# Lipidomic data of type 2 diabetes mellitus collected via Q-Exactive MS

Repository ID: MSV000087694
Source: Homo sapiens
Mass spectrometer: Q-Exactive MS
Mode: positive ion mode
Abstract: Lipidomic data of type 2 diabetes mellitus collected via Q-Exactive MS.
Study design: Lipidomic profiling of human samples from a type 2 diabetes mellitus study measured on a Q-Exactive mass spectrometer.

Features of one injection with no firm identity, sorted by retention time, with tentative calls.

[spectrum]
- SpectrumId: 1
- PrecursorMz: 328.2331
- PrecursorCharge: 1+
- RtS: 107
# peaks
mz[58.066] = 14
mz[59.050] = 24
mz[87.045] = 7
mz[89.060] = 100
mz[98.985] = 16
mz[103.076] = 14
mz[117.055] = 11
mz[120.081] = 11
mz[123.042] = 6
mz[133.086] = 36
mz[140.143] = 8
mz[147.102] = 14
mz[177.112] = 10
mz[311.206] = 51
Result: Tentatively COCCOCCOCCOCCOCCOCCOC (C14H30O7, [M+NH4]+). Likely class: Organooxygen compounds. Confidence 0.57.
Annotated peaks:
m/z 59.050 C3H7O+
m/z 87.045 C4H7O2+
m/z 89.060 C4H9O2+
m/z 103.076 C5H11O2+
m/z 117.055 C5H9O3+
m/z 133.086 C6H13O3+
m/z 147.102 C7H15O3+
m/z 177.112 C8H17O4+
Possible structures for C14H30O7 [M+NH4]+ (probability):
57% COCCOCCOCCOCCOCCOCCOC
43% none of these

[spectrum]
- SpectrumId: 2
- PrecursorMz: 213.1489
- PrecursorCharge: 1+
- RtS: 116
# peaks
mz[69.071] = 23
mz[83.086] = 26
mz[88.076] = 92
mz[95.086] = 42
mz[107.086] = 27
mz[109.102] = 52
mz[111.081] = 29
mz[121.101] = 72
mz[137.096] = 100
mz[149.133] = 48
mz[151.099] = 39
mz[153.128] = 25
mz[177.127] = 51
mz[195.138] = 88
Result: Losses from the precursor: H2O to 195.138, 2 H2O to 177.127, C2H4O2 to 153.128, CH2O2 + H2O to 149.133. Low-mass fragments fit 153.128 C10H17O+, 149.133 C11H17+, 137.096 C9H13O+, 121.101 C9H13+, 111.081 C7H11O+, 109.102 C8H13+, 107.086 C8H11+, 95.086 C7H11+, 83.086 C6H11+. No confident formula. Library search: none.

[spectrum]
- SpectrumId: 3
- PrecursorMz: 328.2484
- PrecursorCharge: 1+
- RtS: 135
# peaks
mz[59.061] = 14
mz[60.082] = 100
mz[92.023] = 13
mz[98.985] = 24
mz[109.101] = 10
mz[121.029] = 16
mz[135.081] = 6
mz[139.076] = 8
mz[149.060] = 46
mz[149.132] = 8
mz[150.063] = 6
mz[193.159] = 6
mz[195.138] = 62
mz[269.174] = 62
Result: Ion formula probably C18H34NO4+. Confidence 0.71.
Annotated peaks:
m/z 60.082 C3H10N+
m/z 109.101 C8H13+
m/z 121.029 C7H5O2+
m/z 135.081 C9H11O+
m/z 139.076 C8H11O2+
m/z 149.060 C9H9O2+
m/z 149.132 C11H17+
m/z 193.159 C13H21O+
m/z 195.138 C12H19O2+

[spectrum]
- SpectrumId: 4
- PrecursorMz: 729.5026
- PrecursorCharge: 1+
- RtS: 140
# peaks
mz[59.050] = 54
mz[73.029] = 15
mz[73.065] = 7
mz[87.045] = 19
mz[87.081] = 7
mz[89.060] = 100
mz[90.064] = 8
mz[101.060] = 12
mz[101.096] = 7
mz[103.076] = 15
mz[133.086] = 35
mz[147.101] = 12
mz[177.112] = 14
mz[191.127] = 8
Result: Low-mass fragments fit 133.086 C6H13O3+, 103.076 C5H11O2+, 101.096 C6H13O+, 101.060 C5H9O2+, 89.060 C4H9O2+, 87.081 C5H11O+, 87.045 C4H7O2+, 73.065 C4H9O+, 73.029 C3H5O2+. Possible markers: 133.086 (polyethylene glycol unit), 89.060 (polyethylene glycol unit). No confident formula. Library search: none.

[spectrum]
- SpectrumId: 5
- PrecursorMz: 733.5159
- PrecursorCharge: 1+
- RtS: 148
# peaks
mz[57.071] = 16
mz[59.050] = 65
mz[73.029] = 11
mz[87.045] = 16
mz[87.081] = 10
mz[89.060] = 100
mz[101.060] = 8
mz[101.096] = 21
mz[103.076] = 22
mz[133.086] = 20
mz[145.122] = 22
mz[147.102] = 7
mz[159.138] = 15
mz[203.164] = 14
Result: Low-mass fragments fit 159.138 C9H19O2+, 147.102 C7H15O3+, 133.086 C6H13O3+, 103.076 C5H11O2+, 101.096 C6H13O+, 101.060 C5H9O2+, 89.060 C4H9O2+, 87.081 C5H11O+, 87.045 C4H7O2+, 73.029 C3H5O2+. Possible markers: 133.086 (polyethylene glycol unit), 89.060 (polyethylene glycol unit). No confident formula. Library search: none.

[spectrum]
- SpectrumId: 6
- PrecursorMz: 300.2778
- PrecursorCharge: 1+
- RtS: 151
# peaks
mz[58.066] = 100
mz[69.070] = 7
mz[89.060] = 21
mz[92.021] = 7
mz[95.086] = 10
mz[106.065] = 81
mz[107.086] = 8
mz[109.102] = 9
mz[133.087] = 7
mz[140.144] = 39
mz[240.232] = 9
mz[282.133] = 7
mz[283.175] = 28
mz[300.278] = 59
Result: Low-mass fragments fit 95.086 C7H11+, 89.060 C4H9O2+, 69.070 C5H9+. Possible markers: 89.060 (polyethylene glycol unit). No confident formula. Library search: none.

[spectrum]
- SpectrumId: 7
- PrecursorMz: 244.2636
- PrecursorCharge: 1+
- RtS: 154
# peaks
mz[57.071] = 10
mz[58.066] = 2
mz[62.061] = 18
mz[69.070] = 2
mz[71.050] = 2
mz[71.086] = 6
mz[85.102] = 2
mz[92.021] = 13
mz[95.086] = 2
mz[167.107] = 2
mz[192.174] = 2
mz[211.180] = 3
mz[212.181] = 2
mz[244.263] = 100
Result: Ion C15H34NO+, likely [M+H]+ of C15H33NO; structure open. Confidence 0.88.
Annotated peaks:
m/z 57.071 C4H9+
m/z 58.066 C3H8N+
m/z 62.061 C2H8NO+
m/z 69.070 C5H9+
m/z 71.050 C4H7O+
m/z 71.086 C5H11+
m/z 85.102 C6H13+
m/z 95.086 C7H11+
m/z 244.263 precursor
Possible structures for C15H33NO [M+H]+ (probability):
13% 2-(tridecan-2-ylamino)ethanol, CCCCCCCCCCCC(C)NCCO
87% none of these

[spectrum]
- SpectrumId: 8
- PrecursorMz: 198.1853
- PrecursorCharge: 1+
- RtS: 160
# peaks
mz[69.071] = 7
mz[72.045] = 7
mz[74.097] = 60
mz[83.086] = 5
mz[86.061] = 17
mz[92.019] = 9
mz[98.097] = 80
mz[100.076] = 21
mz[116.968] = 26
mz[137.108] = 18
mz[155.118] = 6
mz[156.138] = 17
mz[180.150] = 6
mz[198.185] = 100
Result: Ion C12H24NO+, likely [M+H]+ of C12H23NO; structure open. Confidence 0.85.
Annotated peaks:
m/z 69.071 C5H9+
m/z 72.045 C3H6NO+
m/z 74.097 C4H12N+
m/z 83.086 C6H11+
m/z 86.061 C4H8NO+
m/z 98.097 C6H12N+
m/z 100.076 C5H10NO+
m/z 156.138 C9H18NO+
m/z 198.185 precursor

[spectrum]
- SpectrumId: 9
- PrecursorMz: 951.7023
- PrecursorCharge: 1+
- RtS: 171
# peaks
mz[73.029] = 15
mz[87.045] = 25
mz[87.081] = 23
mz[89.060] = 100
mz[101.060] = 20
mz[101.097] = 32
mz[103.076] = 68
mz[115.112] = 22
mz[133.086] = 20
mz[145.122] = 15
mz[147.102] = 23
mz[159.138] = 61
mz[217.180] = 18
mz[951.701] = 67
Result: Ion C47H100NO17+, likely [M+NH4]+ of C47H96O17; structure open. What was isolated is the M+1 isotope of that ion. Confidence 0.71.

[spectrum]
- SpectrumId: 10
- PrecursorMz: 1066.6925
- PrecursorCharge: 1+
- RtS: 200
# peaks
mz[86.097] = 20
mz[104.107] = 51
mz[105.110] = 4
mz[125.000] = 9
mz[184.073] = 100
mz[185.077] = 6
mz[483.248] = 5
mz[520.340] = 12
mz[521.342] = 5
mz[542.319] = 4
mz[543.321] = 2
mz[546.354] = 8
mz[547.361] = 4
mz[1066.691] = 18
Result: Low-mass fragments fit 104.107 C5H14NO+, 86.097 C5H12N+. Possible markers: 104.107 (choline). No confident formula. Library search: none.

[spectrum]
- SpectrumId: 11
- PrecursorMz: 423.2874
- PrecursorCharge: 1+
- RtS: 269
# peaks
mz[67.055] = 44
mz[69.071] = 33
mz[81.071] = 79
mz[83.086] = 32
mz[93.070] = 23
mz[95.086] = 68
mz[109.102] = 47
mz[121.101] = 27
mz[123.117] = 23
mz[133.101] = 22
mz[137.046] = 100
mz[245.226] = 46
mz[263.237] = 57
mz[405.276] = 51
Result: Low-mass fragments fit 133.101 C10H13+, 123.117 C9H15+, 121.101 C9H13+, 109.102 C8H13+, 95.086 C7H11+, 93.070 C7H9+, 83.086 C6H11+, 81.071 C6H9+, 67.055 C5H7+. No confident formula. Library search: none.

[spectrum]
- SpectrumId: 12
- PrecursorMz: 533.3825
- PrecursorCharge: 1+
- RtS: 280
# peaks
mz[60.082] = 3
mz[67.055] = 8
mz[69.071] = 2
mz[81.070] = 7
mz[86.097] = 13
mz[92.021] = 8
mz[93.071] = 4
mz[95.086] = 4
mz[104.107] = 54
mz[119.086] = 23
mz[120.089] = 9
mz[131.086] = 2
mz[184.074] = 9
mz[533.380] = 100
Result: Low-mass fragments fit 119.086 C9H11+, 104.107 C5H14NO+, 95.086 C7H11+, 93.071 C7H9+, 86.097 C5H12N+, 81.070 C6H9+, 67.055 C5H7+. Possible markers: 104.107 (choline). No confident formula. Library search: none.

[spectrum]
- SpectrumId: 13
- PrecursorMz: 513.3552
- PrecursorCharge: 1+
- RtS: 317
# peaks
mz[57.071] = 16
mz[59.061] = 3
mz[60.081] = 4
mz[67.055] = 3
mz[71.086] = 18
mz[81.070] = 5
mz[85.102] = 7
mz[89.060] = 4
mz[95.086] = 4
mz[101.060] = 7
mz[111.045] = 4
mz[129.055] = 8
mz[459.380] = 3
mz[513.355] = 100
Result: Low-mass fragments fit 129.055 C6H9O3+, 111.045 C6H7O2+, 101.060 C5H9O2+, 95.086 C7H11+, 89.060 C4H9O2+, 85.102 C6H13+, 81.070 C6H9+, 71.086 C5H11+, 67.055 C5H7+, 60.081 C3H10N+, 59.061 C2H7N2+. Possible markers: 89.060 (polyethylene glycol unit). No confident formula. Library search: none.

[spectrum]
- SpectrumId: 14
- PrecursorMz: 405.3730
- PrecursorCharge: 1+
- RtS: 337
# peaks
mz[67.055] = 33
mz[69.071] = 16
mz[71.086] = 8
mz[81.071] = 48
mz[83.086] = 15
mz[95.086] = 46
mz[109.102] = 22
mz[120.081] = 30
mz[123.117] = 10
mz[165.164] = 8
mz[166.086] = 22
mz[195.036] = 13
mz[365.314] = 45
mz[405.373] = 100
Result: Low-mass fragments fit 123.117 C9H15+, 120.081 C8H10N+, 109.102 C8H13+, 95.086 C7H11+, 83.086 C6H11+, 81.071 C6H9+, 71.086 C5H11+, 69.071 C5H9+, 67.055 C5H7+. Possible markers: 120.081 (phenylalanine immonium). No confident formula. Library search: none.

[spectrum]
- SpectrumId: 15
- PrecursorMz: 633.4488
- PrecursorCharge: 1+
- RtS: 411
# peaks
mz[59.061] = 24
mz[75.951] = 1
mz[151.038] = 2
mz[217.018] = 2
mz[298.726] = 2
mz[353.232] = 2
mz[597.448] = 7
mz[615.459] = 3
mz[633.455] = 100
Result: Ion formula probably C36H66KO6+. This ion alone may not settle the call.

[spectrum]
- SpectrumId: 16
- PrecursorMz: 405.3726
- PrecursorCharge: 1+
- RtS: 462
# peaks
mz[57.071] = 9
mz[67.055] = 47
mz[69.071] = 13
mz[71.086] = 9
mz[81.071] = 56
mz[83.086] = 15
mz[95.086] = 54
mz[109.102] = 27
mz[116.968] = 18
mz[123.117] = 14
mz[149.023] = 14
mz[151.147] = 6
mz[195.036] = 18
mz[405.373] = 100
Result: Ion C27H49O2+, likely [M+H]+ of C27H48O2; structure open. Likely class: Fatty Acyls. Confidence 0.83.
Annotated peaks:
m/z 57.071 C4H9+
m/z 67.055 C5H7+
m/z 69.071 C5H9+
m/z 71.086 C5H11+
m/z 81.071 C6H9+
m/z 83.086 C6H11+
m/z 95.086 C7H11+
m/z 109.102 C8H13+
m/z 123.117 C9H15+
m/z 405.373 precursor

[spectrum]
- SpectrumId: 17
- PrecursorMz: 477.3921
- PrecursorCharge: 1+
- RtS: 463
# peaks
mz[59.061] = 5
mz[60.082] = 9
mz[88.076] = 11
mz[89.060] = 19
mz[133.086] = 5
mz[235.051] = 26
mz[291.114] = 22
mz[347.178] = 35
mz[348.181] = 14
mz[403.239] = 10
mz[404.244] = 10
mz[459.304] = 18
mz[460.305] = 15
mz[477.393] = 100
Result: Low-mass fragments fit 89.060 C4H9O2+, 88.076 C4H10NO+. Possible markers: 89.060 (polyethylene glycol unit). No confident formula. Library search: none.

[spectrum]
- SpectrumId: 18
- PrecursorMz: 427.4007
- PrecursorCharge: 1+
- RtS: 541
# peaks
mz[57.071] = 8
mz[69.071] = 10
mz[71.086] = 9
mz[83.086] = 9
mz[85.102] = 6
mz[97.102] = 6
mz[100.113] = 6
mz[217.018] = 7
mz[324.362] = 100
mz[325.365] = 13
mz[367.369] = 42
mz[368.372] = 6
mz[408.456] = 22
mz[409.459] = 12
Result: Low-mass fragments fit 100.113 C6H14N+, 97.102 C7H13+, 85.102 C6H13+, 83.086 C6H11+, 71.086 C5H11+, 69.071 C5H9+, 57.071 C4H9+. No confident formula. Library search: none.

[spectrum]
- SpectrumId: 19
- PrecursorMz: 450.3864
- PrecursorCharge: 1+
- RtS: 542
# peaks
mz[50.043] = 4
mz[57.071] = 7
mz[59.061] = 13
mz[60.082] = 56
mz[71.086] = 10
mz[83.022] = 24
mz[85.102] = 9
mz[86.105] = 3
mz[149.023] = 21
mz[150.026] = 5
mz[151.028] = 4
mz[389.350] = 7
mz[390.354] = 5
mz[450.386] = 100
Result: Low-mass fragments fit 149.023 C8H5O3+, 85.102 C6H13+, 71.086 C5H11+. Possible markers: 149.023 (phthalate). No confident formula. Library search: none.

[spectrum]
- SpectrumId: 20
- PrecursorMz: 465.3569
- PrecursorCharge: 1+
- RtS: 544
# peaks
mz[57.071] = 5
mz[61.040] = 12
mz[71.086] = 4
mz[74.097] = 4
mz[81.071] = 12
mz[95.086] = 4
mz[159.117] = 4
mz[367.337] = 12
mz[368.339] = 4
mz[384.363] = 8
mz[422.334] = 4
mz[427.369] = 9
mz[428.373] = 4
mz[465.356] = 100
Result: Low-mass fragments fit 95.086 C7H11+, 81.071 C6H9+, 74.097 C4H12N+. No confident formula. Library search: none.

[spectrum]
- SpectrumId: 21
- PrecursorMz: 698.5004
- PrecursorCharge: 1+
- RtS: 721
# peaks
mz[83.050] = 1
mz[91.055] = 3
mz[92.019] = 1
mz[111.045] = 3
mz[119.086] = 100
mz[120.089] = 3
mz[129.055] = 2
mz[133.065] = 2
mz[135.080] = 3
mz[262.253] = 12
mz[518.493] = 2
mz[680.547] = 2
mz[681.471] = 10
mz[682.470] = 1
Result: Ion C42H68NO7+, likely [M+NH4]+ of C42H64O7; structure open. Confidence 0.71.
Annotated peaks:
m/z 119.086 C9H11+
Possible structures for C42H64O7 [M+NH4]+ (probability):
21% CCCCCCCCCCCCCCCCCC(=O)OCC(O)C1OC(c2ccc(C)c(C)c2)OC2COC(c3ccc(C)c(C)c3)OC21
79% none of these

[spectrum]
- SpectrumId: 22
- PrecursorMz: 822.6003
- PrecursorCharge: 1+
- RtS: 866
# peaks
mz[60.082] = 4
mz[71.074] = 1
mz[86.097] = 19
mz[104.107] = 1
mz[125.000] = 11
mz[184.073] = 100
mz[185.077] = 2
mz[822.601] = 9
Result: Ion formula probably C45H86NNaO8P+. This ion alone may not settle the call. Confidence 0.79.
Annotated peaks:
m/z 86.097 C5H12N+
m/z 822.601 precursor

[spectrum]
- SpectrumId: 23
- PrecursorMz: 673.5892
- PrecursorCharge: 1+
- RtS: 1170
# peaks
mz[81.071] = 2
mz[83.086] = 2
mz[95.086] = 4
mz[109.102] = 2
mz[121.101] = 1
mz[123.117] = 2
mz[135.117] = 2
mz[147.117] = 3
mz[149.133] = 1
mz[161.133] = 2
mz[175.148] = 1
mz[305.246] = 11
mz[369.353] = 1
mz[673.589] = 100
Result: Ion C45H78NaO2+, likely [M+Na]+ of C45H78O2; structure open. Likely class: Steroids and steroid derivatives. Confidence 0.94.
Annotated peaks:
m/z 81.071 C6H9+
m/z 83.086 C6H11+
m/z 95.086 C7H11+
m/z 109.102 C8H13+
m/z 121.101 C9H13+
m/z 123.117 C9H15+
m/z 135.117 C10H15+
m/z 147.117 C11H15+
m/z 149.133 C11H17+
m/z 161.133 C12H17+
m/z 305.246 C18H34NaO2+
m/z 369.353 C27H45+
m/z 673.589 precursor

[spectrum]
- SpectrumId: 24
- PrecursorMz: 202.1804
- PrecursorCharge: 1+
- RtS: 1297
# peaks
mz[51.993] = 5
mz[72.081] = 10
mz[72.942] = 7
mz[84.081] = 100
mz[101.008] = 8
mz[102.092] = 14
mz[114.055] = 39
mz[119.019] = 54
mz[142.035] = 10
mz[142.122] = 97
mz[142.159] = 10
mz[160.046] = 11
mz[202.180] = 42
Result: Ion C11H24NO2+, likely [M+H]+ of C11H23NO2; structure open. Confidence 0.72.
Annotated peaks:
m/z 72.081 C4H10N+
m/z 84.081 C5H10N+
m/z 102.092 C5H12NO+
m/z 142.122 C8H16NO+
m/z 142.159 C9H20N+
m/z 202.180 precursor

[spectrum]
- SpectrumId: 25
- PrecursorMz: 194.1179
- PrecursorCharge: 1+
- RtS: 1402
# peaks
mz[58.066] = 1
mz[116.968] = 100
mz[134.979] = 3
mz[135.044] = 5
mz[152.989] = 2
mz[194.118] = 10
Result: Ion formula probably C11H16NO2+. Some main peaks are unassigned, so the spectrum may be mixed.
